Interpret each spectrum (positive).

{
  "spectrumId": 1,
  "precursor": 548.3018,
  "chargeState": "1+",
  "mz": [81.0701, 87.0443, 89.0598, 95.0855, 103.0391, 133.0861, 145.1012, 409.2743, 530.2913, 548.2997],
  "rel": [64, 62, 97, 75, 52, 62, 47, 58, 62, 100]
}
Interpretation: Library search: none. Formula candidates: C28H47NNaO6S+ 0.26; C30H46NO6S+ 0.12. Losses from the precursor: H2O to 530.2913. Small ions: 145.1012 C11H13+, 103.0391 C4H7O3+, 95.0855 C7H11+, 89.0598 C4H9O2+, 87.0443 C4H7O2+, 81.0701 C6H9+. Often a marker: 89.0598 (polyethylene glycol unit); isomers are possible. Retention time: 282 s.

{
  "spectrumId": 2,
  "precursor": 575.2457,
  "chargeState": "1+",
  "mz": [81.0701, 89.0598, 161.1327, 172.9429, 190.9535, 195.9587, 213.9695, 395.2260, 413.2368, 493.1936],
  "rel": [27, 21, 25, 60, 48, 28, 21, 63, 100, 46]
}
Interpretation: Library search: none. No formula scored well. Small ions: 161.1327 C12H17+, 89.0598 C4H9O2+, 81.0701 C6H9+. Often a marker: 89.0598 (polyethylene glycol unit); isomers are possible. Retention time: 300 s.

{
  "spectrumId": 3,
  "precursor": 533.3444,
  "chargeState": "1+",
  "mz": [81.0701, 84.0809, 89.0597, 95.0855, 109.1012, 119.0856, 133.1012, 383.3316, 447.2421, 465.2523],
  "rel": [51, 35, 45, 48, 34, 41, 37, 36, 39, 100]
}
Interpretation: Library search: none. No formula scored well. Small ions: 119.0856 C9H11+, 109.1012 C8H13+, 95.0855 C7H11+, 89.0597 C4H9O2+, 84.0809 C5H10N+, 81.0701 C6H9+. Often a marker: 89.0597 (polyethylene glycol unit), 84.0809 (lysine or pipecolate immonium); isomers are possible. Retention time: 288 s.

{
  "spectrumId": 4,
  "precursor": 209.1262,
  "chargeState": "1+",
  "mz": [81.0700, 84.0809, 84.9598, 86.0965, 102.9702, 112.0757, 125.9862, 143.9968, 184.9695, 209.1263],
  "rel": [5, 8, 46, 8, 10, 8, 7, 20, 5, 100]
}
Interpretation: Ion formula probably C9H18N2NaO2+. A better scan would help confirm this. Retention time: 289 s.

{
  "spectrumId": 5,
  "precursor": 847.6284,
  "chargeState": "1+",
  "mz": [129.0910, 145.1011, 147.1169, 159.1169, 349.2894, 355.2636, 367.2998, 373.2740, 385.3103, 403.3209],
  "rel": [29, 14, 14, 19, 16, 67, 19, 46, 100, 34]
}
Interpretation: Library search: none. No formula scored well. Small ions: 159.1169 C12H15+, 147.1169 C11H15+, 145.1011 C11H13+, 129.0910 C7H13O2+. Retention time: 290 s.

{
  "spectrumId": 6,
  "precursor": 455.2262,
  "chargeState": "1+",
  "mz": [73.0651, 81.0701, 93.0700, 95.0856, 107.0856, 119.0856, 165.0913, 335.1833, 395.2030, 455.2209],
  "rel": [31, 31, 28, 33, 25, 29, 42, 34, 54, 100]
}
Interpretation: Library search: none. No formula scored well. Small ions: 119.0856 C9H11+, 107.0856 C8H11+, 95.0856 C7H11+, 93.0700 C7H9+, 81.0701 C6H9+, 73.0651 C4H9O+. Retention time: 292 s.

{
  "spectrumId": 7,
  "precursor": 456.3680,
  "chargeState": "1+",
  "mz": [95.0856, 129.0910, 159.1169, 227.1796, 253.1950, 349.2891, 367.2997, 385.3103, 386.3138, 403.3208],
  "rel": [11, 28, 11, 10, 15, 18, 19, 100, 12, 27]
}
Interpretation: Tentatively CC(O)C(O)CCC(C)C1CCC2C3C(O)CC4CC(O)CCC4(C)C3CC(O)C12C or a related isomer (C26H46O5, [M+NH4]+). Confidence 0.52. Retention time: 289 s.
Possible structures for C26H46O5 [M+NH4]+ (probability): CC(O)C(O)CCC(C)C1CCC2C3C(O)CC4CC(O)CCC4(C)C3CC(O)C12C, p=0.22; CC(CCC(O)CCO)C1CCC2C3C(O)CC4CC(O)CCC4(C)C3CC(O)C12C, p=0.13; not listed, p=0.65
Assigned peaks: 95.0856 C7H11+; 129.0910 C7H13O2+; 159.1169 C12H15+; 227.1796 C17H23+; 367.2997 C26H39O+ (loss of H11NO4); 385.3103 C26H41O2+ (loss of H9NO3); 403.3208 C26H43O3+ (loss of 2 H2O + NH3)

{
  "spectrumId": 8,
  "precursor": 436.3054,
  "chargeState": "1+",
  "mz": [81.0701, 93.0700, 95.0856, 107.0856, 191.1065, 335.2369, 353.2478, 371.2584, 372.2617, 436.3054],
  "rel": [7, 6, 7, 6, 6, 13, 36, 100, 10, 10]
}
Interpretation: Ion formula probably C25H42NO5+. A better scan would help confirm this. Confidence 0.88. Retention time: 295 s.
Assigned peaks: 81.0701 C6H9+; 93.0700 C7H9+; 95.0856 C7H11+; 107.0856 C8H11+; 191.1065 C12H15O2+; 335.2369 C24H31O+; 353.2478 C24H33O2+ (loss of CH9NO3); 371.2584 C24H35O3+ (loss of CH7NO2); 436.3054 C25H42NO5+ precursor

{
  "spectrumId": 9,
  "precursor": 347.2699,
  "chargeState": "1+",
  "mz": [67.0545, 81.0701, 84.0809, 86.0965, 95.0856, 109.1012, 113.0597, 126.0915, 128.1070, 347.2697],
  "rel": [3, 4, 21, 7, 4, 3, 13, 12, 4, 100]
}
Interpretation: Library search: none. Formula candidates: C21H35N2O2+ 0.28. Small ions: 128.1070 C7H14NO+, 126.0915 C7H12NO+, 113.0597 C6H9O2+, 109.1012 C8H13+, 95.0856 C7H11+, 86.0965 C5H12N+, 84.0809 C5H10N+, 81.0701 C6H9+, 67.0545 C5H7+. Often a marker: 86.0965 (leucine or isoleucine immonium), 84.0809 (lysine or pipecolate immonium); isomers are possible. Retention time: 287 s.

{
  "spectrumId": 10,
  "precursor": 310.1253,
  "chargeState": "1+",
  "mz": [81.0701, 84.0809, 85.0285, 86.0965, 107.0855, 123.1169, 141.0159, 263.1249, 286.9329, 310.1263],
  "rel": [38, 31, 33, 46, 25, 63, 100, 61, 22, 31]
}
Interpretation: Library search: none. No formula scored well. Small ions: 123.1169 C9H15+, 107.0855 C8H11+, 86.0965 C5H12N+, 85.0285 C4H5O2+, 84.0809 C5H10N+, 81.0701 C6H9+. Often a marker: 86.0965 (leucine or isoleucine immonium), 84.0809 (lysine or pipecolate immonium); isomers are possible. Retention time: 282 s.

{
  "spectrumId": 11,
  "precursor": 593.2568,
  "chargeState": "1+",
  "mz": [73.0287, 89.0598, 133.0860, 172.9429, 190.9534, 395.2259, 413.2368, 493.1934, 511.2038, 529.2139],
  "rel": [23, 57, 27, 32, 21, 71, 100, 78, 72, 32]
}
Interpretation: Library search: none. No formula scored well. Small ions: 89.0598 C4H9O2+, 73.0287 C3H5O2+. Often a marker: 89.0598 (polyethylene glycol unit); isomers are possible. Retention time: 282 s.

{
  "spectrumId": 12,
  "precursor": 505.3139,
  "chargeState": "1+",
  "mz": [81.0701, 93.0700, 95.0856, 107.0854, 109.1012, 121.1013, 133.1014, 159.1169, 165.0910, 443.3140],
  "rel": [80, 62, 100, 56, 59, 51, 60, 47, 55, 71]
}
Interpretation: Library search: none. No formula scored well. Small ions: 159.1169 C12H15+, 121.1013 C9H13+, 109.1012 C8H13+, 107.0854 C8H11+, 95.0856 C7H11+, 93.0700 C7H9+, 81.0701 C6H9+. Retention time: 288 s.

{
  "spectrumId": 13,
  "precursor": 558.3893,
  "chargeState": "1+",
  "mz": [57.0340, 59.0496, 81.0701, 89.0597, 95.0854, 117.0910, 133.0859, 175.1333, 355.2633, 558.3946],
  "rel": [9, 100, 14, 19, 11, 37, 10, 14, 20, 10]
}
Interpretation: Ion formula probably C32H52N3O5+. Confidence 0.82. Retention time: 289 s.
Assigned peaks: 57.0340 C3H5O+; 59.0496 C3H7O+; 81.0701 C6H9+; 95.0854 C7H11+; 117.0910 C6H13O2+; 175.1333 C9H19O3+; 355.2633 C24H35O2+; 558.3946 C32H52N3O5+ precursor

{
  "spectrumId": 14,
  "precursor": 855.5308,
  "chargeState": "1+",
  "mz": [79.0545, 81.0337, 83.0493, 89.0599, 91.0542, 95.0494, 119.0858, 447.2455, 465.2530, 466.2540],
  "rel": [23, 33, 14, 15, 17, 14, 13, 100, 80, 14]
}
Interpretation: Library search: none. No formula scored well. Small ions: 119.0858 C9H11+, 95.0494 C6H7O+, 91.0542 C7H7+, 89.0599 C4H9O2+, 83.0493 C5H7O+, 81.0337 C5H5O+, 79.0545 C6H7+. Often a marker: 91.0542 (benzyl or tropylium), 89.0599 (polyethylene glycol unit); isomers are possible. Retention time: 297 s.

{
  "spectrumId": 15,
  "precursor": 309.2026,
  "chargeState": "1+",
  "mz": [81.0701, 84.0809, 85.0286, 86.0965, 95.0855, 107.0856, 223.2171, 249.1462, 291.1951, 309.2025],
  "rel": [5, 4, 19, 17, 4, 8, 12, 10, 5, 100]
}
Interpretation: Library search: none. No formula scored well. Small ions: 107.0856 C8H11+, 95.0855 C7H11+, 86.0965 C5H12N+, 85.0286 C4H5O2+, 84.0809 C5H10N+, 81.0701 C6H9+. Often a marker: 86.0965 (leucine or isoleucine immonium), 84.0809 (lysine or pipecolate immonium); isomers are possible. Retention time: 291 s.

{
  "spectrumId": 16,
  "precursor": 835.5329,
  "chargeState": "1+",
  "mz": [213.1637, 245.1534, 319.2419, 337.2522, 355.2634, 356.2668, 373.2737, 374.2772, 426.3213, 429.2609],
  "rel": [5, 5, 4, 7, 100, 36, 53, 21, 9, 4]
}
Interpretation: Ion formula probably C48H76NaO10+. This spectrum alone may not be enough to confirm it. Confidence 0.61. Retention time: 294 s.
Possible structures for C24H38O5 [2M+Na]+ (probability): 7-Ketodeoxycholic acid, CC(CCC(=O)O)C1CCC2C3C(=O)CC4CC(O)CCC4(C)C3CC(O)C12C, p=0.29; not listed, p=0.71
Assigned peaks: 213.1637 C16H21+; 245.1534 C16H21O2+; 319.2419 C24H31+; 337.2522 C24H33O+; 355.2634 C24H35O2+; 373.2737 C24H37O3+; 429.2609 C24H38NaO5+

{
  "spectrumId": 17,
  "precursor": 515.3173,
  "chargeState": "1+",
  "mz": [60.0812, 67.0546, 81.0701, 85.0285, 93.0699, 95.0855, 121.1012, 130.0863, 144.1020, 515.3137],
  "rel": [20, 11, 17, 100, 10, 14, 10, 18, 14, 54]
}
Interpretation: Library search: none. No formula scored well. Small ions: 144.1020 C7H14NO2+, 130.0863 C6H12NO2+, 121.1012 C9H13+, 95.0855 C7H11+, 93.0699 C7H9+, 85.0285 C4H5O2+, 81.0701 C6H9+, 67.0546 C5H7+, 60.0812 C3H10N+. Often a marker: 85.0285 (the acylcarnitine marker); isomers are possible. Retention time: 285 s.

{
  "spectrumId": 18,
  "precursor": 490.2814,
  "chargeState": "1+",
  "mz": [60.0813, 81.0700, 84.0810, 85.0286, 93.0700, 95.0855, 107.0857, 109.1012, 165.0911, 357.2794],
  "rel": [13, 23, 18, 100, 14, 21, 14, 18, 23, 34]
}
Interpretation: Likely CC(CCC(=O)O)C1CCC2C3CCC4CC(OS(=O)(=O)O)CCC4(C)C3CC(O)C12C or a close isomer (C24H40O7S, [M+NH4]+). A better scan would help confirm this. Confidence 0.73. Retention time: 283 s.
Possible structures for C24H40O7S [M+NH4]+ (probability): CC(CCC(=O)O)C1CCC2C3CCC4CC(OS(=O)(=O)O)CCC4(C)C3CC(O)C12C, p=0.09; Ursodeoxycholic acid 3-sulfate, CC(CCC(=O)O)C1CCC2C3C(O)CC4CC(OS(=O)(=O)O)CCC4(C)C3CCC12C, p=0.07; deoxycholic acid 12-sulfate, CC(CCC(=O)O)C1CCC2C3CCC4CC(O)CCC4(C)C3CC(OS(=O)(=O)O)C12C, p=0.05; Chenodeoxycholic acid sulfate, CC(CCC(=O)O)C1CCC2C3C(OS(=O)(=O)O)CC4CC(O)CCC4(C)C3CCC12C, p=0.04; not listed, p=0.75
Assigned peaks: 81.0700 C6H9+; 85.0286 C4H5O2+; 93.0700 C7H9+; 95.0855 C7H11+; 107.0857 C8H11+; 109.1012 C8H13+; 165.0911 C10H13O2+

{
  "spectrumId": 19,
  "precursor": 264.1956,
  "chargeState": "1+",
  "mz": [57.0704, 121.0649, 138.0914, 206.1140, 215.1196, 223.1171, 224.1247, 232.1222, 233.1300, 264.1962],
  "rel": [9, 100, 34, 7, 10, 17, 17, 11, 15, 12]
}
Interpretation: Likely N-[2-(4-hydroxyphenyl)ethyl]octanamide, CCCCCCCC(=O)NCCc1ccc(O)cc1 (C16H25NO2, [M+H]+). Class: Phenols. Confidence 0.77. Retention time: 300 s.
Possible structures for C16H25NO2 [M+H]+ (probability): N-[2-(4-hydroxyphenyl)ethyl]octanamide, CCCCCCCC(=O)NCCc1ccc(O)cc1, p=0.77; not listed, p=0.23
Assigned peaks: 57.0704 C4H9+ (*CCCC); 121.0649 C8H9O+; 138.0914 C8H12NO+; 264.1962 C16H26NO2+ precursor

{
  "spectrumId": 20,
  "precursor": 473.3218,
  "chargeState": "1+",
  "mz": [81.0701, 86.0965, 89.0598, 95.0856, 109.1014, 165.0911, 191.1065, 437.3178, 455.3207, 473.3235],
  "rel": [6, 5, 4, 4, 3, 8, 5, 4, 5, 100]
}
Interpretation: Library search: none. No formula scored well. Small ions: 109.1014 C8H13+, 95.0856 C7H11+, 89.0598 C4H9O2+, 86.0965 C5H12N+, 81.0701 C6H9+. Often a marker: 89.0598 (polyethylene glycol unit), 86.0965 (leucine or isoleucine immonium); isomers are possible. Retention time: 285 s.

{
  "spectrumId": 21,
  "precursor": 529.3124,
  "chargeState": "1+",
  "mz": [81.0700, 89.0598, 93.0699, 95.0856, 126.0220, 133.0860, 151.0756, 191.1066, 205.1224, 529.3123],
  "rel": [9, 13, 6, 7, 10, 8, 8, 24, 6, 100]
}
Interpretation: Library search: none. No formula scored well. Small ions: 95.0856 C7H11+, 93.0699 C7H9+, 89.0598 C4H9O2+, 81.0700 C6H9+. Often a marker: 89.0598 (polyethylene glycol unit); isomers are possible. Retention time: 284 s.

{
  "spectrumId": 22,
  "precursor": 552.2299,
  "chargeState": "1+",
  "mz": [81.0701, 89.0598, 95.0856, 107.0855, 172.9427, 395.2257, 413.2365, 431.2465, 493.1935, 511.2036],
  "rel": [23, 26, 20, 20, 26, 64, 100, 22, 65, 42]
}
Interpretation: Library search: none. No formula scored well. Small ions: 107.0855 C8H11+, 95.0856 C7H11+, 89.0598 C4H9O2+, 81.0701 C6H9+. Often a marker: 89.0598 (polyethylene glycol unit); isomers are possible. Retention time: 282 s.

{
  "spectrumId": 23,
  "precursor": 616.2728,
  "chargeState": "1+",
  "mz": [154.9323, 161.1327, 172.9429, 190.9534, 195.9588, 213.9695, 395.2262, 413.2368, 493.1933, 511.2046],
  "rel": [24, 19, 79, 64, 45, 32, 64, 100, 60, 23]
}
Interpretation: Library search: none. No formula scored well. Small ions: 161.1327 C12H17+. Retention time: 299 s.

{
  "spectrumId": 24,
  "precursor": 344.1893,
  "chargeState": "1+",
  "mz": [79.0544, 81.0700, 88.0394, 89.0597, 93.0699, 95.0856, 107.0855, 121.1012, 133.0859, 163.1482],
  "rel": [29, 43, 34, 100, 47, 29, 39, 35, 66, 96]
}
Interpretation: Ion formula probably C17H30NO4S+. Confidence 0.63. Retention time: 286 s.
Assigned peaks: 79.0544 C6H7+; 81.0700 C6H9+; 88.0394 C3H6NO2+; 93.0699 C7H9+; 95.0856 C7H11+; 107.0855 C8H11+; 121.1012 C9H13+; 163.1482 C12H19+

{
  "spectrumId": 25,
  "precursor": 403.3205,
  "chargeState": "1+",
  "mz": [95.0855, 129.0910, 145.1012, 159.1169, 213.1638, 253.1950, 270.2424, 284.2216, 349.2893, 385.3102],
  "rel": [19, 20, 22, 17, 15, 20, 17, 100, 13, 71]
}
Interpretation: C26H43O3+; most likely C26H46O5 as [M+H-2H2O]+. No structure assigned. Confidence 0.83. Retention time: 289 s.
Possible structures for C26H46O5 [M+H-2H2O]+ (probability): CC(CCC(O)CCO)C1CCC2C3C(O)CC4CC(O)CCC4(C)C3CC(O)C12C, p=0.08; CC(O)C(O)CCC(C)C1CCC2C3C(O)CC4CC(O)CCC4(C)C3CC(O)C12C, p=0.03; not listed, p=0.89
Assigned peaks: 95.0855 C7H11+; 129.0910 C7H13O2+; 145.1012 C11H13+; 159.1169 C12H15+; 213.1638 C16H21+; 349.2893 C26H37+ (loss of 3 H2O); 385.3102 C26H41O2+ (loss of H2O)

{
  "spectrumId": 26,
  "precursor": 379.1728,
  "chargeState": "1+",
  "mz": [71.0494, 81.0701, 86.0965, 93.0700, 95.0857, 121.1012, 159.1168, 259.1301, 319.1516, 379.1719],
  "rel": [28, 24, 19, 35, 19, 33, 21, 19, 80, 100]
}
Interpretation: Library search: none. No formula scored well. Losses from the precursor: C2H4O2 to 319.1516. Small ions: 159.1168 C12H15+, 121.1012 C9H13+, 95.0857 C7H11+, 93.0700 C7H9+, 86.0965 C5H12N+, 81.0701 C6H9+, 71.0494 C4H7O+. Often a marker: 86.0965 (leucine or isoleucine immonium); isomers are possible. Retention time: 286 s.

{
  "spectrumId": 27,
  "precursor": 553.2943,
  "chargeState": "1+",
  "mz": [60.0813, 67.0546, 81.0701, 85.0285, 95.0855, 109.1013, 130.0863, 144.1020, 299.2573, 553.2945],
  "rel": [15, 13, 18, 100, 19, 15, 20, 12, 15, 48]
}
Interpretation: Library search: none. Formula candidates: C28H45N2O7S+ 0.43. Small ions: 144.1020 C7H14NO2+, 130.0863 C6H12NO2+, 109.1013 C8H13+, 95.0855 C7H11+, 85.0285 C4H5O2+, 81.0701 C6H9+, 67.0546 C5H7+, 60.0813 C3H10N+. Often a marker: 85.0285 (the acylcarnitine marker); isomers are possible. Retention time: 299 s.

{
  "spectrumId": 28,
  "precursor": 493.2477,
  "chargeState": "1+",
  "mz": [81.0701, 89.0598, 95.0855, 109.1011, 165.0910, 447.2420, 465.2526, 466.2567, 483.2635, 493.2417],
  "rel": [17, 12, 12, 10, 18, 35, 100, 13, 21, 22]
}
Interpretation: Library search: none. Formula candidates: C32H33N2O3+ 0.72. If right, neutral C32H32N2O3, [M+H]+. If C32H33N2O3+: fragment formulas: 465.2526 C31H33N2O2+, 447.2420 C31H31N2O+, 165.0910 C10H13O2+, 109.1011 C8H13+, 95.0855 C7H11+, 81.0701 C6H9+. Losses from the precursor: CO to 465.2526, CH2O2 to 447.2420. Retention time: 284 s.

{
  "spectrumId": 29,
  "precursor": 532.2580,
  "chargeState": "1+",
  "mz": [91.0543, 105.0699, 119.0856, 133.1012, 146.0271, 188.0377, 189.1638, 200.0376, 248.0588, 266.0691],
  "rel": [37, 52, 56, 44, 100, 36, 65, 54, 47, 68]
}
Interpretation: Ion formula probably C25H42NO9S+. Confidence 0.64. Retention time: 285 s.
Assigned peaks: 91.0543 C7H7+; 105.0699 C8H9+; 119.0856 C9H11+; 146.0271 C5H8NO2S+; 188.0377 C7H10NO3S+; 189.1638 C14H21+; 200.0376 C8H10NO3S+; 248.0588 C9H14NO5S+; 266.0691 C9H16NO6S+

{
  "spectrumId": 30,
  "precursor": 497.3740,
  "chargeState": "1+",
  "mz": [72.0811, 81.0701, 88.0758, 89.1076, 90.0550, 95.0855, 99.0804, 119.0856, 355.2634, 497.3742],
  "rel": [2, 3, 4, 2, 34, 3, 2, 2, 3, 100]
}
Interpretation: Ion formula probably C31H49N2O3+. Confidence 0.61. Retention time: 296 s.
Assigned peaks: 72.0811 C4H10N+; 81.0701 C6H9+; 88.0758 C4H10NO+; 89.1076 C4H13N2+; 90.0550 C3H8NO2+; 95.0855 C7H11+; 99.0804 C6H11O+; 119.0856 C9H11+; 355.2634 C24H35O2+; 497.3742 C31H49N2O3+ precursor

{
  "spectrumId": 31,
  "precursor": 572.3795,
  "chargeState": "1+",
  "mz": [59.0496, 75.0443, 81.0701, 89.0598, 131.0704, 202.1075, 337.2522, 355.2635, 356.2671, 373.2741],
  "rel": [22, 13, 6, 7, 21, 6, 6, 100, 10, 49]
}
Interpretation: C30H54NO9+; most likely C30H50O9 as [M+NH4]+. No structure assigned. Some main peaks are unassigned, so the spectrum may be mixed. Retention time: 292 s.

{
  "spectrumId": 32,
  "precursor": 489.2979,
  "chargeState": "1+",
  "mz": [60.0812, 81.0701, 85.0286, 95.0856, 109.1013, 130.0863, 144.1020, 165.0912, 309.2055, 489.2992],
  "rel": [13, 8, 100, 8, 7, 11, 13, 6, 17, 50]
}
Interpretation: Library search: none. No formula scored well. Small ions: 144.1020 C7H14NO2+, 130.0863 C6H12NO2+, 109.1013 C8H13+, 95.0856 C7H11+, 85.0286 C4H5O2+, 81.0701 C6H9+, 60.0812 C3H10N+. Often a marker: 85.0286 (the acylcarnitine marker); isomers are possible. Retention time: 286 s.

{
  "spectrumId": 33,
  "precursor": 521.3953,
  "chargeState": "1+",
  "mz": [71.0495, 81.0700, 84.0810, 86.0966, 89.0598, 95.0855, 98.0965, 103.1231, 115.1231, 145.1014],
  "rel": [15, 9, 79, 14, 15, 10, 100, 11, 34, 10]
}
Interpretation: Ion formula probably C30H53N2O5+. Confidence 0.81. Retention time: 286 s.
Assigned peaks: 71.0495 C4H7O+; 81.0700 C6H9+; 84.0810 C5H10N+; 86.0966 C5H12N+; 95.0855 C7H11+; 98.0965 C6H12N+; 103.1231 C5H15N2+; 115.1231 C6H15N2+; 145.1014 C11H13+

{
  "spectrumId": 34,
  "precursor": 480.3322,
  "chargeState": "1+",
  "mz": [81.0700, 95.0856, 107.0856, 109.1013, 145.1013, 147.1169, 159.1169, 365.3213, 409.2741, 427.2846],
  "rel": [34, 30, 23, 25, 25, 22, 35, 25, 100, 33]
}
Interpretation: C27H46NO6+; most likely C27H42O6 as [M+NH4]+. No structure assigned. Confidence 0.83. Retention time: 292 s.
Assigned peaks: 81.0700 C6H9+; 95.0856 C7H11+; 107.0856 C8H11+; 109.1013 C8H13+; 145.1013 C11H13+; 147.1169 C11H15+; 159.1169 C12H15+; 409.2741 C27H37O3+ (loss of H9NO3); 427.2846 C27H39O4+ (loss of 2 H2O + NH3)

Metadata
Organism or sample type: Homo sapiens
Mass spectrometer: Q Exactive
Study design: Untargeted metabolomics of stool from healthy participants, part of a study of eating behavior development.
Run details: method: C18 RP-UHPLC, Q Exactive, positive mode; clinical group: healthy; extract: ethanol-water (9:1); material: stool
Dataset: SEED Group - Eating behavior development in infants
Keywords: Metabolomics
